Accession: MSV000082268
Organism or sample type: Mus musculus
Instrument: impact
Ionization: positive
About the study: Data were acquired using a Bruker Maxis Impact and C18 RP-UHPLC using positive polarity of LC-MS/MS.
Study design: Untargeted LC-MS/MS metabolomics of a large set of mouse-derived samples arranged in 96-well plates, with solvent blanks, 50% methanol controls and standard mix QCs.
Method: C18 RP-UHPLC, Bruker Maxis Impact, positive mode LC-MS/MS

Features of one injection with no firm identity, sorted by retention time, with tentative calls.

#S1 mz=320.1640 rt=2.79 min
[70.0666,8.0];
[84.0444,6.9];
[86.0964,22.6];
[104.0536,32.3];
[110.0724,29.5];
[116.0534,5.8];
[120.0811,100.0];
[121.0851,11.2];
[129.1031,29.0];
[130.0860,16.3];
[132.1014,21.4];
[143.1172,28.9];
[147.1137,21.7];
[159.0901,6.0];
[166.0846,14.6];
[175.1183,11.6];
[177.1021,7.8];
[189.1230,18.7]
C13H26N3O4S+; most likely C13H25N3O4S as [M+H]+. No structure assigned. This scan alone may not settle the call. (p = 0.88).
Peak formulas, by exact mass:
  70.0666 C4H8N+
  84.0444 C4H6NO+
  86.0964 C5H12N+
  104.0536 C4H10NS+
  110.0724 C5H8N3+
  116.0534 C5H10NS+
  130.0860 C6H12NO2+
  132.1014 C6H14NO2+
  143.1172 C7H15N2O+
  147.1137 C6H15N2O2+
  159.0901 C10H11N2+
  166.0846 C9H12NO2+
  177.1021 C10H13N2O+
  189.1230 C8H17N2O3+

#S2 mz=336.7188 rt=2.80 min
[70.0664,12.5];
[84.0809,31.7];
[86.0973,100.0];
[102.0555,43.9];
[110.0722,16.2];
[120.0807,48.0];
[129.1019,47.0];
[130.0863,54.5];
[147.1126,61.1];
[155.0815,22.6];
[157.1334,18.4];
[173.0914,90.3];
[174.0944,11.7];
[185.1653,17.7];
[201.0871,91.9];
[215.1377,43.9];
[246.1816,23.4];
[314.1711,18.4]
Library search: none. No confident formula. Fragments with one fitting formula: 102.0555 C4H8NO2+, 86.0973 C5H12N+, 84.0809 C5H10N+, 70.0664 C4H8N+.

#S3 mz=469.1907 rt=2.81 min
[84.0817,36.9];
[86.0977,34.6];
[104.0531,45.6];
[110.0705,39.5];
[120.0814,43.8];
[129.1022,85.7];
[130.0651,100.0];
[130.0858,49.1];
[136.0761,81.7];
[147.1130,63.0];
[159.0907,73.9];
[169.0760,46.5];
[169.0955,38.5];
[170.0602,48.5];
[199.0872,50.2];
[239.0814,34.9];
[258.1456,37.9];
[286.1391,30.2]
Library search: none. No confident formula. Fragments with one fitting formula: 86.0977 C5H12N+, 84.0817 C5H10N+.

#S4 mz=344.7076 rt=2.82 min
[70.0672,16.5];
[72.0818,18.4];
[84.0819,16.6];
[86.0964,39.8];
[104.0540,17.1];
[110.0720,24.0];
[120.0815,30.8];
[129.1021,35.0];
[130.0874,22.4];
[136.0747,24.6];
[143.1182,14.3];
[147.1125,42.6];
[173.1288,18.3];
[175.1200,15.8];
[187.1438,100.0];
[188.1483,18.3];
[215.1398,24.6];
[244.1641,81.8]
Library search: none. No confident formula. Fragments with one fitting formula: 86.0964 C5H12N+, 84.0819 C5H10N+, 72.0818 C4H10N+.

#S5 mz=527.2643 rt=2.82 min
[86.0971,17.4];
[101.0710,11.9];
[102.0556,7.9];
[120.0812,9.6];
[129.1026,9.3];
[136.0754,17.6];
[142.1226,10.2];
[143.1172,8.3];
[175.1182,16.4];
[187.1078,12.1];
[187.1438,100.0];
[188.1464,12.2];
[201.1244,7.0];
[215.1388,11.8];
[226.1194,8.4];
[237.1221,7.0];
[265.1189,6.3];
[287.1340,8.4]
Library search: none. No confident formula. Fragments with one fitting formula: 102.0556 C4H8NO2+, 101.0710 C4H9N2O+, 86.0971 C5H12N+.

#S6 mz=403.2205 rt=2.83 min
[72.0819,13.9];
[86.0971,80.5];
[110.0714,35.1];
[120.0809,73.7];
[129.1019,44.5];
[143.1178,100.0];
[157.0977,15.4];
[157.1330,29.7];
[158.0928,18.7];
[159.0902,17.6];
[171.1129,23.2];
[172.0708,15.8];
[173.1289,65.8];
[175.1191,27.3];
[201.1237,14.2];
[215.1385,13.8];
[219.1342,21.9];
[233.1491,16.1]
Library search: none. No confident formula. Fragments with one fitting formula: 86.0971 C5H12N+, 72.0819 C4H10N+.

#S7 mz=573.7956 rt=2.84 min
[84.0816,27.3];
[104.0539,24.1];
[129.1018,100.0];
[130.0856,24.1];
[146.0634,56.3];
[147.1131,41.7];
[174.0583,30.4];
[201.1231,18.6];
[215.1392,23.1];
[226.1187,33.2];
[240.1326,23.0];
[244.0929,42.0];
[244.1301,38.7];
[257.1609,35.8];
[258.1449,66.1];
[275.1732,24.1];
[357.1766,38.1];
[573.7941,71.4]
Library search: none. No confident formula. Fragments with one fitting formula: 84.0816 C5H10N+.

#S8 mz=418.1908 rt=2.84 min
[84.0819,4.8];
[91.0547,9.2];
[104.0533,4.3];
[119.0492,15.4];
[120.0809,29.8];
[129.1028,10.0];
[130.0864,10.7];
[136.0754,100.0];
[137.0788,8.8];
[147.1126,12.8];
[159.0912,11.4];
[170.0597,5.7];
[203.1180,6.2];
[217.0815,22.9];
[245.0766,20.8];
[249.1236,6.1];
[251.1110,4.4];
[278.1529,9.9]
Best ion formula, uncertain: C19H29N3NaO6+. This ion alone may not settle the call. (p = 0.62).
Peak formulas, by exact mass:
  84.0819 C5H10N+
  91.0547 C7H7+
  119.0492 C8H7O+
  130.0864 C6H12NO2+
  136.0754 C8H10NO+
  147.1126 C6H15N2O2+

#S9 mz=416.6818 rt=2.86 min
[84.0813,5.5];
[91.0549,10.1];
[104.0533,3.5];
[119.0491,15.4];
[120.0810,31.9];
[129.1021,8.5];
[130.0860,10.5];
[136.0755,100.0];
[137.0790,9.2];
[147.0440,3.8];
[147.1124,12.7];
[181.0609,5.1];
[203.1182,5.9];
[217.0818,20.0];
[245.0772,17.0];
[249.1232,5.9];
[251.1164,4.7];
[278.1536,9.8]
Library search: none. No confident formula. Fragments with one fitting formula: 91.0549 C7H7+, 84.0813 C5H10N+.

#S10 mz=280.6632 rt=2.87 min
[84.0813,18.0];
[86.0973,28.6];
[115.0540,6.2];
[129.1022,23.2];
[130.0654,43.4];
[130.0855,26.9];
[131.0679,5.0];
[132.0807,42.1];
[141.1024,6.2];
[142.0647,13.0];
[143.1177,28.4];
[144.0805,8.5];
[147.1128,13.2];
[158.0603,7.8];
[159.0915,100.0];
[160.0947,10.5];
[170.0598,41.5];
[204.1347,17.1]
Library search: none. No confident formula.

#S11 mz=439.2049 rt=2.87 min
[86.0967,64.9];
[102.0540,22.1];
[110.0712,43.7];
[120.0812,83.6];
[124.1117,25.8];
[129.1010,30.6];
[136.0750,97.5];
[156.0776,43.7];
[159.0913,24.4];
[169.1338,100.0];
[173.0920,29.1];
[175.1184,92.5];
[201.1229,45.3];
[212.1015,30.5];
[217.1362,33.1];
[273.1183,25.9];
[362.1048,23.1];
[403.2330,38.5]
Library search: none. No confident formula. Fragments with one fitting formula: 102.0540 C4H8NO2+, 86.0967 C5H12N+.

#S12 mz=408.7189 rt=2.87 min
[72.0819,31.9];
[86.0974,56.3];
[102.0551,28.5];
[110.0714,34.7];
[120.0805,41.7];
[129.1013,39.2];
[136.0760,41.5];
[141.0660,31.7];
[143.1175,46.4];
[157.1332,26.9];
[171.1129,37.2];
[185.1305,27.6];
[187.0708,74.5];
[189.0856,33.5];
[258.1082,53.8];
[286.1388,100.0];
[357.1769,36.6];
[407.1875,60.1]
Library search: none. No confident formula. Fragments with one fitting formula: 102.0551 C4H8NO2+, 86.0974 C5H12N+, 72.0819 C4H10N+.

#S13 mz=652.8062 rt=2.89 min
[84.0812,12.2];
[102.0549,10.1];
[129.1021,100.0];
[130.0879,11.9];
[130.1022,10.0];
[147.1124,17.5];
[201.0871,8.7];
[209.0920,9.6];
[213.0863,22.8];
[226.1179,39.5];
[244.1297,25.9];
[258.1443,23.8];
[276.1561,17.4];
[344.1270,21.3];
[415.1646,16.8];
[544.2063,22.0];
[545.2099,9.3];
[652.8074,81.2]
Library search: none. No confident formula. Fragments with one fitting formula: 130.0879 C6H12NO2+, 102.0549 C4H8NO2+, 84.0812 C5H10N+.

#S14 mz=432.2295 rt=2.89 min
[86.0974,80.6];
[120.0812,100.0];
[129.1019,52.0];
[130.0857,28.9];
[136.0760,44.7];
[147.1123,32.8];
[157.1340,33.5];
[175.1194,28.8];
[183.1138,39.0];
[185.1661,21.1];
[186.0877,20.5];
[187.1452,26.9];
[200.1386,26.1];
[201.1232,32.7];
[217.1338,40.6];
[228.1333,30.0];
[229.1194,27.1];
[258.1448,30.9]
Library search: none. Candidate ion formulas, none certain: C26H30N3O3+ (95% of fragment height). Fragments with one fitting formula: 86.0974 C5H12N+.

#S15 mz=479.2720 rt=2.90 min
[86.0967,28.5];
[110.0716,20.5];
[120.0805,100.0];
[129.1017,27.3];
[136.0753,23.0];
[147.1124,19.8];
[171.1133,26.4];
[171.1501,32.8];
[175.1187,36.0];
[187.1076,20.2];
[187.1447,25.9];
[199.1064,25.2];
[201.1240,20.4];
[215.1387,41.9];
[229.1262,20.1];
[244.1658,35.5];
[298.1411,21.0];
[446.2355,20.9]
Best ion formula, uncertain: C20H39N4O9+. This ion alone may not settle the call. (p = 0.71).
Peak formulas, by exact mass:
  86.0967 C5H12N+
  110.0716 C5H8N3+
  136.0753 C8H10NO+
  147.1124 C6H15N2O2+
  171.1133 C8H15N2O2+
  171.1501 C9H19N2O+
  175.1187 C6H15N4O2+
  187.1076 C8H15N2O3+
  187.1447 C9H19N2O2+
  199.1064 C9H15N2O3+
  201.1240 C9H17N2O3+
  215.1387 C10H19N2O3+
  244.1658 C11H22N3O3+

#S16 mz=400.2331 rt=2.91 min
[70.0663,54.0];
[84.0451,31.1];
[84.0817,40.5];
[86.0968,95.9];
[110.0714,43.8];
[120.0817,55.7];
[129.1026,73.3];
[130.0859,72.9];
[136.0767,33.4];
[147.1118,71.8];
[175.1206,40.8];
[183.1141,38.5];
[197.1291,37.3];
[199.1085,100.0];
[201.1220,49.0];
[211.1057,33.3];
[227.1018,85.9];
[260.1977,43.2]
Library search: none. No confident formula. Fragments with one fitting formula: 86.0968 C5H12N+, 84.0817 C5H10N+, 84.0451 C4H6NO+, 70.0663 C4H8N+.

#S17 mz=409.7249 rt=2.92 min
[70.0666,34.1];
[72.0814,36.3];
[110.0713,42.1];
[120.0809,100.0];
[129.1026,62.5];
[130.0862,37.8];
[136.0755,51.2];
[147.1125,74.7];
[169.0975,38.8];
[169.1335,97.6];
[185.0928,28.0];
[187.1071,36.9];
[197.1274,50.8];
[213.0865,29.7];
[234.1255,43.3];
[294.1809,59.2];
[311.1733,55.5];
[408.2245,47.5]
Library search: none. No confident formula. Fragments with one fitting formula: 72.0814 C4H10N+, 70.0666 C4H8N+.

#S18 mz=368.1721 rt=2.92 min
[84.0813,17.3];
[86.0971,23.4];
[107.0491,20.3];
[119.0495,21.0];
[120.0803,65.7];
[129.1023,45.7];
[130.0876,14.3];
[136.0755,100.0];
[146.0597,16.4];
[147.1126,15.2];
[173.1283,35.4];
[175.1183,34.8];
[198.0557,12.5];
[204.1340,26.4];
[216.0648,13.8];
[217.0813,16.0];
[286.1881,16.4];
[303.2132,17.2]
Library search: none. No confident formula. Fragments with one fitting formula: 86.0971 C5H12N+, 84.0813 C5H10N+.

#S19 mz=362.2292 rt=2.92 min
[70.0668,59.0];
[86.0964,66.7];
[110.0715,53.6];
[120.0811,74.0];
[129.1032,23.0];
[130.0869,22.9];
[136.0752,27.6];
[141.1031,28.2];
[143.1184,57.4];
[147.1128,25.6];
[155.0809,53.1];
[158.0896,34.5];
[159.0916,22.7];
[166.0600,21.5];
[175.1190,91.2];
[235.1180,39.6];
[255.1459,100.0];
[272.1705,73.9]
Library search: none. Candidate ion formulas, none certain: C16H32N3O6+ (96% of fragment height). Fragments with one fitting formula: 86.0964 C5H12N+, 70.0668 C4H8N+.

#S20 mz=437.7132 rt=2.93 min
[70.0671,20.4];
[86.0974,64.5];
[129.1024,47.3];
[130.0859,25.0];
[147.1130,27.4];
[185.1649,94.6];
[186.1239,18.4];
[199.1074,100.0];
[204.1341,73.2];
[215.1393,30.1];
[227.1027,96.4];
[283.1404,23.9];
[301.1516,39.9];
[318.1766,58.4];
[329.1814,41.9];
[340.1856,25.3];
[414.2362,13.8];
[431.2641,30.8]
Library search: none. No confident formula. Fragments with one fitting formula: 86.0974 C5H12N+.

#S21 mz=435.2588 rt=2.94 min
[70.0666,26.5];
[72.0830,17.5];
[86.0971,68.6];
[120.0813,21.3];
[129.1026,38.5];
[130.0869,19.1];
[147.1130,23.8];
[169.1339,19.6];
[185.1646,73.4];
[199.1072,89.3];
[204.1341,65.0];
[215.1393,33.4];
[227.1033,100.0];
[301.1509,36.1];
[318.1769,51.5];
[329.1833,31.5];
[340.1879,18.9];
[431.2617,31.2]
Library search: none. No confident formula. Fragments with one fitting formula: 86.0971 C5H12N+, 70.0666 C4H8N+.

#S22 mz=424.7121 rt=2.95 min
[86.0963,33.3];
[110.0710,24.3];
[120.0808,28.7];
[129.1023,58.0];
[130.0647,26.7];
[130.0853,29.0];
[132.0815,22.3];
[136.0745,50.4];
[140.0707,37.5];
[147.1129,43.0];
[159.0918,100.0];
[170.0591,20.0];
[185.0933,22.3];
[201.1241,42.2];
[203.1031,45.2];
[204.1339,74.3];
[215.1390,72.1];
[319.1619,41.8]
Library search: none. No confident formula. Fragments with one fitting formula: 86.0963 C5H12N+.

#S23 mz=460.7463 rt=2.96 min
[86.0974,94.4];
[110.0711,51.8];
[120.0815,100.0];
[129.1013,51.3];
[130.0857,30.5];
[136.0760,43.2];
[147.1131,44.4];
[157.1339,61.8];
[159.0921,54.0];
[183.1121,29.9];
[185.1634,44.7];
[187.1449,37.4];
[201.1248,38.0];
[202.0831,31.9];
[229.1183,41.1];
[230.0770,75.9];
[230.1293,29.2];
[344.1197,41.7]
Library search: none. No confident formula. Fragments with one fitting formula: 86.0974 C5H12N+.

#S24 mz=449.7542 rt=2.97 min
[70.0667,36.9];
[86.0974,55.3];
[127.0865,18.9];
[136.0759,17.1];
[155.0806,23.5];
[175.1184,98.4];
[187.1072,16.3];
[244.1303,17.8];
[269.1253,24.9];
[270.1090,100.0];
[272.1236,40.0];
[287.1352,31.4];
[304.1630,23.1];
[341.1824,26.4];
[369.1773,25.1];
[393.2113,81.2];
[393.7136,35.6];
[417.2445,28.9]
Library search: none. No confident formula. Fragments with one fitting formula: 86.0974 C5H12N+, 70.0667 C4H8N+.

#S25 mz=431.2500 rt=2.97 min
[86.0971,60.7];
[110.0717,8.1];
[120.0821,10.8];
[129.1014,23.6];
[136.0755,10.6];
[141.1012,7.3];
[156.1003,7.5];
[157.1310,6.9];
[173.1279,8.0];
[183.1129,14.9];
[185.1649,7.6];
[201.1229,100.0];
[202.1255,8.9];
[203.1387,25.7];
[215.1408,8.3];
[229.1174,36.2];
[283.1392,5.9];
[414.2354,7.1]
C19H35N4O7+; most likely C19H34N4O7 as [M+H]+. No structure assigned. (p = 0.86).
Peak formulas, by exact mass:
  86.0971 C5H12N+
  110.0717 C5H8N3+
  136.0755 C8H10NO+
  141.1012 C7H13N2O+
  173.1279 C8H17N2O2+
  183.1129 C9H15N2O2+
  185.1649 C10H21N2O+
  201.1229 C9H17N2O3+
  203.1387 C9H19N2O3+
  229.1174 C10H17N2O4+
  283.1392 C12H19N4O4+
